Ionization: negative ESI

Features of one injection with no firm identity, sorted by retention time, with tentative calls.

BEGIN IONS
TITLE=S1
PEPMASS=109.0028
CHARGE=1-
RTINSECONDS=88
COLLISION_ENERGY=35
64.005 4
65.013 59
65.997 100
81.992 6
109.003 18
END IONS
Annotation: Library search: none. No formula scored well. Precursor loses HNCO to 65.997, CO2 to 65.013.

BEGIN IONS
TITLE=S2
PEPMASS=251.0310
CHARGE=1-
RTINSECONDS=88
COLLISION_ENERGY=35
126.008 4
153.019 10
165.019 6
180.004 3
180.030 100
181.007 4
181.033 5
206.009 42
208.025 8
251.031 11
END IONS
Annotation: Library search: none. Candidate ion formulas, none certain: C10H7N2O6- (85% of fragment height). If C10H7N2O6-: main product ions: 208.025 C9H6NO5-, 180.030 C8H6NO4-, 165.019 C8H5O4-, 153.019 C7H5O4-. Precursor loses CH3NO to 206.009.

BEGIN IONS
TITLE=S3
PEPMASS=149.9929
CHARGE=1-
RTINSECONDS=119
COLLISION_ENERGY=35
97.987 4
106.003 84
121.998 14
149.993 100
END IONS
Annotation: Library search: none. No formula scored well. Precursor loses CO to 121.998, CO2 to 106.003.

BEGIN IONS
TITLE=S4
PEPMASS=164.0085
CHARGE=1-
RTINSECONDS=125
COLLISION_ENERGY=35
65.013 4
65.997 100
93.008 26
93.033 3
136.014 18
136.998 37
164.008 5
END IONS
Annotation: Probably not a sample metabolite as such: magnesium adduct ion, MgC5H4N2O3-. Estimated probability 0.56.

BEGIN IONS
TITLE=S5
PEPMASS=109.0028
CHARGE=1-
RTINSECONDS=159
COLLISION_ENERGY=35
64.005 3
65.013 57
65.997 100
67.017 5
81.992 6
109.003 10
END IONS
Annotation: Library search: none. No formula scored well. Precursor loses HNCO to 65.997, CO2 to 65.013.

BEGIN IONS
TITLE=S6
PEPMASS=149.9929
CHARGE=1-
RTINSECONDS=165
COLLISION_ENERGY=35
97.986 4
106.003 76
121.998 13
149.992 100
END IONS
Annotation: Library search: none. No formula scored well. Precursor loses CO to 121.998, CO2 to 106.003.

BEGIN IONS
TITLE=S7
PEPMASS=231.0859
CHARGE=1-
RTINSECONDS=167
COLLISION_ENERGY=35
57.033 8 C3H5O-
59.012 19 C2H3O2-
71.012 5 C3H3O2-
72.992 5 C2HO3-
73.028 12 C3H5O2-
83.049 5 C5H7O-
85.028 5 C4H5O2-
87.007 65 C3H3O3-
97.064 13 C6H9O-
99.044 10 C5H7O2-
109.064 5 C7H9O-
113.059 6 C6H9O2-
123.080 5 C8H11O-
125.059 20 C7H9O2-
125.096 11 C8H13O-
129.054 5 C6H9O3-
143.070 96
151.075 6
169.086 23 C9H13O3- (CH2O3 lost)
187.096 18
213.075 39 C10H13O5- (H2O lost)
231.086 100 C10H15O6- (precursor)
END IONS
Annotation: Composition C10H15O6-; not identified further. Estimated probability 1.00.

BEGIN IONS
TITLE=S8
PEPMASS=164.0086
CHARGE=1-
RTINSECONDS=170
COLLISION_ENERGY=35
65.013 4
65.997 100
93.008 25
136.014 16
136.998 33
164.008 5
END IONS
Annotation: Probably not a sample metabolite as such: magnesium adduct ion, MgC5H4N2O3-. Estimated probability 0.56.

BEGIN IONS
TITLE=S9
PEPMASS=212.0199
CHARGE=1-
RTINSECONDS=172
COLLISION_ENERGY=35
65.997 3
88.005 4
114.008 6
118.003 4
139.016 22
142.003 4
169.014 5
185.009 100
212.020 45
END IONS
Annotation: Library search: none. Candidate ion formulas, none certain: C8H6NO6- (57% of fragment height). Top candidate: [M-H]- of C8H7NO6. If C8H6NO6-: main product ions: 185.009 C7H5O6-, 169.014 C7H5O5-. Precursor loses HCN to 185.009.

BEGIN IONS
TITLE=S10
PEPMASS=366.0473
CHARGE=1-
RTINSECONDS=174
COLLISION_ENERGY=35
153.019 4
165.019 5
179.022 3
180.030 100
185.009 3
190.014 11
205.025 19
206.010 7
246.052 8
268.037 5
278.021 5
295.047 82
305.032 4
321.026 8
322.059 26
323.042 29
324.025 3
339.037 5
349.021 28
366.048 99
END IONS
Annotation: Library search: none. Candidate ion formulas, none certain: C15H13ClN3O6- (100% of fragment height). Precursor loses NH3 to 349.021, HNCO to 323.042, CO2 to 322.059, C6H8O6 to 190.014.

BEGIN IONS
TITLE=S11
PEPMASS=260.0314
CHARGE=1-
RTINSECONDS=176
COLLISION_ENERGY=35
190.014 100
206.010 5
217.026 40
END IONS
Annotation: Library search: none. Candidate ion formulas, none certain: C9H11NO6P- (90% of fragment height). Top candidate: [M-H]- of C9H12NO6P. Precursor loses HNCO to 217.026.

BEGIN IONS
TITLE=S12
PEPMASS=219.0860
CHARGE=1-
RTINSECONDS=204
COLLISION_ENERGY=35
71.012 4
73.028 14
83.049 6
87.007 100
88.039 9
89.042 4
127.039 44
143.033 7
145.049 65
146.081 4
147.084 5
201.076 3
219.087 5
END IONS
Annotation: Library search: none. No formula scored well. Precursor loses C6H10O4 to 73.028. By mass alone: 88.039 C3H6NO2-, 87.007 C3H3O3-, 73.028 C3H5O2-.

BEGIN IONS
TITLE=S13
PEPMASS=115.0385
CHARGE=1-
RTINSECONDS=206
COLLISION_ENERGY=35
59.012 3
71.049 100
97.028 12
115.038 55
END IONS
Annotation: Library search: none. No formula scored well. Precursor loses H2O to 97.028, CO2 to 71.049.

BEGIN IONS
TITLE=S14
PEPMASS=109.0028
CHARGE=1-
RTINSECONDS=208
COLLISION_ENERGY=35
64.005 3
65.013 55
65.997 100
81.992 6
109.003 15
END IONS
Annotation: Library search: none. No formula scored well. Precursor loses HNCO to 65.997, CO2 to 65.013.

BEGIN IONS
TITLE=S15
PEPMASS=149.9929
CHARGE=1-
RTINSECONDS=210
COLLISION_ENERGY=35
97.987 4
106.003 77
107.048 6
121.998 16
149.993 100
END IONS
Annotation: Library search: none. No formula scored well. Precursor loses CO to 121.998, CO2 to 106.003.

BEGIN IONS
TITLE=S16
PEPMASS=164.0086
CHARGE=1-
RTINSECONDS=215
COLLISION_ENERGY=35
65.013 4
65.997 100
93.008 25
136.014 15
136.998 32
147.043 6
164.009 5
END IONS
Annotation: Probably not a sample metabolite as such: magnesium adduct ion, MgC5H4N2O3-. Estimated probability 0.56.

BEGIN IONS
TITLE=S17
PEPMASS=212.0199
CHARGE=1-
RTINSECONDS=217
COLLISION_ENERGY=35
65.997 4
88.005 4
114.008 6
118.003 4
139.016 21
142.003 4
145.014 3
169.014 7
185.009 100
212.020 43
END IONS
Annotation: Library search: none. Candidate ion formulas, none certain: C8H6NO6- (54% of fragment height). Top candidate: [M-H]- of C8H7NO6. If C8H6NO6-: main product ions: 185.009 C7H5O6-, 169.014 C7H5O5-. Precursor loses HCN to 185.009.

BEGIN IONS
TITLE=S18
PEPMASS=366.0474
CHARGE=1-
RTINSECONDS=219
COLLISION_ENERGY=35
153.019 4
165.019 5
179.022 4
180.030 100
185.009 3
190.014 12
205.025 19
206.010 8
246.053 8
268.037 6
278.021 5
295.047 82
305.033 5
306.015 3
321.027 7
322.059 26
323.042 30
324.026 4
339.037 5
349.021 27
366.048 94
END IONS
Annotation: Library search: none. Candidate ion formulas, none certain: C15H13ClN3O6- (100% of fragment height). Precursor loses NH3 to 349.021, HNCO to 323.042, CO2 to 322.059, C6H8O6 to 190.014.

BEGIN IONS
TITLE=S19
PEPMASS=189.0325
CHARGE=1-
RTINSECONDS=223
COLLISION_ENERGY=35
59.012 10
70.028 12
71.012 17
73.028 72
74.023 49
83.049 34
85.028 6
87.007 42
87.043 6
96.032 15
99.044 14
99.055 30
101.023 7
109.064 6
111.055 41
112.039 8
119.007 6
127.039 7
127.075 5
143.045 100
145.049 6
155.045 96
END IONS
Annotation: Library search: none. No formula scored well. Precursor loses H2S to 155.045. By mass alone: 87.007 C3H3O3-, 74.023 C2H4NO2-, 73.028 C3H5O2-, 71.012 C3H3O2-, 70.028 C3H4NO-, 59.012 C2H3O2-. The spectrum may be mixed.

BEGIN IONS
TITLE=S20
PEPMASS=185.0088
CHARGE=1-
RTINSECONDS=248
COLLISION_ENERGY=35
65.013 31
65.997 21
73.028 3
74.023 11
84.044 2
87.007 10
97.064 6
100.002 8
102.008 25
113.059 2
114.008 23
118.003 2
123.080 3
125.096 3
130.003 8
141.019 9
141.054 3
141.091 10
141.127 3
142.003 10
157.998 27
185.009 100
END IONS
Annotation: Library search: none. No formula scored well. Precursor loses HCN to 157.998, HNCO to 142.003, CO2 to 141.019. By mass alone: 87.007 C3H3O3-.

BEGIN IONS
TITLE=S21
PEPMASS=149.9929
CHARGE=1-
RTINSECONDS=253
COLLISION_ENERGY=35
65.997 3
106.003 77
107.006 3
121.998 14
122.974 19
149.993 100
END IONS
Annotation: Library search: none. No formula scored well. Precursor loses CO to 121.998, CO2 to 106.003.

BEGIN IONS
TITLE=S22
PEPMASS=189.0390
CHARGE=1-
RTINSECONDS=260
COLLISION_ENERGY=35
57.033 4 C3H5O-
59.012 32 C2H3O2-
71.012 32 C3H3O2-
73.028 44 C3H5O2-
83.049 17 C5H7O-
87.007 78 C3H3O3-
87.044 7 C4H7O2-
89.023 4 C3H5O3-
99.044 21 C5H7O2- (C2H2O4 lost)
101.023 11 C4H5O3- (C3H4O3 lost)
103.002 6 C3H3O4- (C4H6O2 lost)
109.028 7 C6H5O2- (CH4O4 lost)
113.023 8 C5H5O3- (C2H4O3 lost)
115.019 6
118.003 4
119.007 6
127.038 12 C6H7O3- (CH2O3 lost)
131.034 4 C5H7O4- (C2H2O2 lost)
143.034 4 C6H7O4- (CH2O2 lost)
145.049 13 C6H9O4- (CO2 lost)
161.044 12
189.039 100 C7H9O6- (precursor)
END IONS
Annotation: Tentative composition C7H9O6-. Estimated probability 0.54.
